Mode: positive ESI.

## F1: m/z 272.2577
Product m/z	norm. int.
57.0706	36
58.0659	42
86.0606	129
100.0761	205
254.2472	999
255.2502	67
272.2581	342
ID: Likely formula C16H33NO2 ([M+H]+, ion C16H34NO2+). Elutes at 161 s.

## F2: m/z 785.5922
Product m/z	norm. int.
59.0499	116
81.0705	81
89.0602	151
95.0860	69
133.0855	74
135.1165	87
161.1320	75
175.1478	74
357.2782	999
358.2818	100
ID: Ion formula C48H81O8+; adduct and structure open. Elutes at 165 s.

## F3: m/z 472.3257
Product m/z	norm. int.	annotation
57.0706	342	C4H9+
71.0860	508	C5H11+
85.1015	356	C6H13+
87.0445	561	C4H7O2+
103.0393	907	C4H7O3+
121.0647	530	C8H9O+
135.0802	492	C9H11O+
197.1172	442	C11H17O3+
329.1581	999
472.3253	395	precursor
ID: Ion formula C25H46NO7+; adduct and structure open. Elutes at 193 s.

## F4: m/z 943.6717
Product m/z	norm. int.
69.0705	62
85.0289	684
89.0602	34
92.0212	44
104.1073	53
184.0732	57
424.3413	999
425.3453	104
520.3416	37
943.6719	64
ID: Small ions: 104.1073 C5H14NO+, 85.0289 C4H5O2+, 69.0705 C5H9+. Elutes at 197 s.

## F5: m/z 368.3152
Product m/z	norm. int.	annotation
57.0707	595	C4H9+
67.0550	589	C5H7+
69.0705	577	C5H9+
71.0859	483	C5H11+
81.0704	998	C6H9+
95.0858	879	C7H11+
109.1014	630	C8H13+
226.1799	665	C13H24NO2+
333.2782	999
350.3062	572	C22H40NO2+ loss of H2O
ID: Likely formula C22H41NO3 ([M+H]+, ion C22H42NO3+). Elutes at 208 s.

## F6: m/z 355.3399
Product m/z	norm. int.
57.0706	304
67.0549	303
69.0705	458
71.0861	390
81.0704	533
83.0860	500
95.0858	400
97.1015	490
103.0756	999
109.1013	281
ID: Tentative composition C22H44NO2+. What was isolated is the M+1 isotope of that ion. Elutes at 280 s.

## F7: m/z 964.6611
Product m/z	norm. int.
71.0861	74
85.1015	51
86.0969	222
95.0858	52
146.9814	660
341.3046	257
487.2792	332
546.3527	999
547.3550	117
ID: Small ions: 95.0858 C7H11+, 86.0969 C5H12N+, 85.1015 C6H13+, 71.0861 C5H11+. Elutes at 285 s.

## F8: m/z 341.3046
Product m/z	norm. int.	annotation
57.0707	350	C4H9+
69.0705	270	C5H9+
71.0862	475	C5H11+
81.0705	469	C6H9+
83.0860	297	C6H11+
95.0858	411	C7H11+
97.1017	305	C7H13+
109.1014	217	C8H13+
297.3361	272
299.2576	999
ID: Likely formula C21H40O3 ([M+H]+, ion C21H41O3+). Elutes at 493 s.

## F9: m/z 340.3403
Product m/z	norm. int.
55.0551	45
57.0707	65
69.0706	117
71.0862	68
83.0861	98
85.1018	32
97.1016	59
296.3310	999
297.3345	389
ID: Likely formula C21H42N2O ([M+H]+, ion C21H43N2O+). What was isolated is the M+1 isotope of that ion. Elutes at 550 s.

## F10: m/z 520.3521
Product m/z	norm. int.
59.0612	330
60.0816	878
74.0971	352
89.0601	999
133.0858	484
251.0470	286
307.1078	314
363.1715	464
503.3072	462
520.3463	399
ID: Tentative composition C30H51NO4P+. Elutes at 595 s.

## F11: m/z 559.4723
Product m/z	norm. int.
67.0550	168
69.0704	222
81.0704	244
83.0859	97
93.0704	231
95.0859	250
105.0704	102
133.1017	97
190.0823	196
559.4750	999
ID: Small ions: 133.1017 C10H13+, 105.0704 C8H9+, 95.0859 C7H11+, 93.0704 C7H9+, 83.0859 C6H11+, 81.0704 C6H9+, 69.0704 C5H9+. Elutes at 687 s.

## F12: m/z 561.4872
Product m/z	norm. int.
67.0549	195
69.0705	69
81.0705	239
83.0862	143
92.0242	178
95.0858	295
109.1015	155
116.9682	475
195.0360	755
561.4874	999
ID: Tentative composition C36H65O4+. Another ion of the same compound would help confirm this. Elutes at 717 s.

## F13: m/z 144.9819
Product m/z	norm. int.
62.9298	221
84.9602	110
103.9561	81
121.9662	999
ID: Reads as inorganic or metal-containing ion. Elutes at 795 s.

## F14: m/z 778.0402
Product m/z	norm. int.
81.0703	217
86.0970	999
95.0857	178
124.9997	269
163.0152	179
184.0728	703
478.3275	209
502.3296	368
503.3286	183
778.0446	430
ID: Small ions: 95.0857 C7H11+, 86.0970 C5H12N+, 81.0703 C6H9+. Elutes at 841 s.

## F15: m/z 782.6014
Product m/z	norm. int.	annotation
60.0815	34
86.0969	232	C5H12N+
124.9998	102	C2H6O4P+
146.9816	130
184.0731	999	C5H15NO4P+
ID: Tentative composition C45H85NO7P+. Elutes at 885 s.

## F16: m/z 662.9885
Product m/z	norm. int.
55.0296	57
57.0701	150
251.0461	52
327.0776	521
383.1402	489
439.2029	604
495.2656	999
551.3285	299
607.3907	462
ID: Small ions: 57.0701 C4H9+, 55.0296 C2H3N2+. Elutes at 897 s.

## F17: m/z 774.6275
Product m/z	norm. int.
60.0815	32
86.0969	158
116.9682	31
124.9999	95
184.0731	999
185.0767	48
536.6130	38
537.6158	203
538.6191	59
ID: A weak lead: PC O-36:2, C44H86NO7P, [M+H]+. What was isolated is the M+2 isotope of that ion. Elutes at 945 s.

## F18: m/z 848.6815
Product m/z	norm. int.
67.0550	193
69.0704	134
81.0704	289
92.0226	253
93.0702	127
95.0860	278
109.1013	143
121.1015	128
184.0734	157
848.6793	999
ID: Small ions: 121.1015 C9H13+, 109.1013 C8H13+, 95.0860 C7H11+, 93.0702 C7H9+, 81.0704 C6H9+, 69.0704 C5H9+. Elutes at 1060 s.

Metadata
Organism or sample type: Homo sapiens
Instrument: Q-Exactive MS
Study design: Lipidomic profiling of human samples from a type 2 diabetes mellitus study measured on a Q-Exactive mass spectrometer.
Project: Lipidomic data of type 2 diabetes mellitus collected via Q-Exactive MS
